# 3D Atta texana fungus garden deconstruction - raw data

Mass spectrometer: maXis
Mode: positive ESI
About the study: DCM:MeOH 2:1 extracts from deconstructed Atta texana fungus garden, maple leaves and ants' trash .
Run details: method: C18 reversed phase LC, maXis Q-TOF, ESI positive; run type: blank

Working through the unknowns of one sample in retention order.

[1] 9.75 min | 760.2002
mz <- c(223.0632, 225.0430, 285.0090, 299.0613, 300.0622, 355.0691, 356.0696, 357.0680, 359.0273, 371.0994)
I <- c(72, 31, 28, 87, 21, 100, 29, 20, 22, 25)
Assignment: Reads as siloxane background ion.

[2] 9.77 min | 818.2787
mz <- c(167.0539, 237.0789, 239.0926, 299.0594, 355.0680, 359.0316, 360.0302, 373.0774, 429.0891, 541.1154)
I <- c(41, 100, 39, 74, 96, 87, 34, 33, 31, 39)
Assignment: Reads as siloxane background ion.

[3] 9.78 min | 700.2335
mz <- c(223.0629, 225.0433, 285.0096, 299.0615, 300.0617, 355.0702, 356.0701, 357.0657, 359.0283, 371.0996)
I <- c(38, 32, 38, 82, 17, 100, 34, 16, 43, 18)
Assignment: Reads as siloxane background ion.

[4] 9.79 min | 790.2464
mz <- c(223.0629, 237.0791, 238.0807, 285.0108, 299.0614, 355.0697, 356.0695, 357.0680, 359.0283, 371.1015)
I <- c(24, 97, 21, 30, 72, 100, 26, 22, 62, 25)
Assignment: Reads as siloxane background ion.

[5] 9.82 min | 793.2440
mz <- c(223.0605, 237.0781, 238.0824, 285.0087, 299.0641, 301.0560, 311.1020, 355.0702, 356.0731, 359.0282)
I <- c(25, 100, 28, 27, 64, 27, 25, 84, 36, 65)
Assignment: Reads as siloxane background ion.

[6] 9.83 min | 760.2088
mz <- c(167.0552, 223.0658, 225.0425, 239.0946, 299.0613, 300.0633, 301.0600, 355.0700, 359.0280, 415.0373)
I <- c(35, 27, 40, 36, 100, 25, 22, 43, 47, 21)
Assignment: Reads as siloxane background ion.

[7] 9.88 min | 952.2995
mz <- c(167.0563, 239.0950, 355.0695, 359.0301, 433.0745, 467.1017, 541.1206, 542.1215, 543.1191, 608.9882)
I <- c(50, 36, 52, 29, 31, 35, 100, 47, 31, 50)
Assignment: Reads as siloxane background ion. This scan alone may not settle the call.

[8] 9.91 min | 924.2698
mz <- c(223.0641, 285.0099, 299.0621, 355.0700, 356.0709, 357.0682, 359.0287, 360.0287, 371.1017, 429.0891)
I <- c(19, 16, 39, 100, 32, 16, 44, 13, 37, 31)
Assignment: Reads as siloxane background ion.

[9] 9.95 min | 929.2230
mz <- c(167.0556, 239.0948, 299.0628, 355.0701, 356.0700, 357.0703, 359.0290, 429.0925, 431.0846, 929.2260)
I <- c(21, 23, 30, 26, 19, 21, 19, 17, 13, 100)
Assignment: Reads as siloxane background ion.

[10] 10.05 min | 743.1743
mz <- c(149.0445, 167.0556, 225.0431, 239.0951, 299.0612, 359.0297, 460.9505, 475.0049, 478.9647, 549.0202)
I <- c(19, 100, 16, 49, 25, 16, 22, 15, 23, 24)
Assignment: Reads as siloxane background ion.

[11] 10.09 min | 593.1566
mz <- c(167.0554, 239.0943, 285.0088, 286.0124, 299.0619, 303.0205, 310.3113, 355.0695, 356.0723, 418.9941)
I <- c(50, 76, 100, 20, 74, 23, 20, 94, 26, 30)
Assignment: Reads as siloxane background ion.

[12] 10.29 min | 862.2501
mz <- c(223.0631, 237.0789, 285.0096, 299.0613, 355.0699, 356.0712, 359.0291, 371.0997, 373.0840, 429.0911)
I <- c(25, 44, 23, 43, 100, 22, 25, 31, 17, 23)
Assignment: Reads as siloxane background ion.

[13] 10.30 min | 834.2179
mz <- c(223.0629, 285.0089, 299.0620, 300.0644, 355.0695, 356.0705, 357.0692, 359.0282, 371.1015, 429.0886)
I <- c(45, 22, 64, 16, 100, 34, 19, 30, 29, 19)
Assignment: Reads as siloxane background ion.

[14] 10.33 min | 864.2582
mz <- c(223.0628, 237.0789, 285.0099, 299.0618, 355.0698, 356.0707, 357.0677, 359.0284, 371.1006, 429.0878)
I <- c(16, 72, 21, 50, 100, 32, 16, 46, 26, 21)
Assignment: Reads as siloxane background ion.

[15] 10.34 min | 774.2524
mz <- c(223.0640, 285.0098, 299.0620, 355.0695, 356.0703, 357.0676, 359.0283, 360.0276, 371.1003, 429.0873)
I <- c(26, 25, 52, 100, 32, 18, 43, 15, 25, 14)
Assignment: Reads as siloxane background ion.
